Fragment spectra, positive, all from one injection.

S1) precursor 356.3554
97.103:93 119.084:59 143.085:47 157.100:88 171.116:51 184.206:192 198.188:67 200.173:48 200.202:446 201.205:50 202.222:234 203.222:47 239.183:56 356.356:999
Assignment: Best ion formula, uncertain: C22H46NO2+. A better scan would help confirm this. Observed at 5.0 min.

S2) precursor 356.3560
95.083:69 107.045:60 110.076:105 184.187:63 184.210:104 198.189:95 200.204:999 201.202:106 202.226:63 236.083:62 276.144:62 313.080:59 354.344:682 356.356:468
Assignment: Unassigned. Observed at 5.2 min.

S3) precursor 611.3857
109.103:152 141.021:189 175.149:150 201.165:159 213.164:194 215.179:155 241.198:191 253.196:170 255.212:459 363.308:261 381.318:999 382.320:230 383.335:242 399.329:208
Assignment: Not annotated. Observed at 5.6 min.

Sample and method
Sample origin: Mus musculus
Mass spectrometer: maXis
Sample metadata: material: ileum; health: healthy; treatment: vehicle gavage; extract: methanol-water (7:3); background: antibiotic treated (ampicillin, vancomycin, neomycin, metronidazole); method: C18 reverse phase, ESI positive, maXis Impact HD
Project: Antibiotic Mice All Tissue
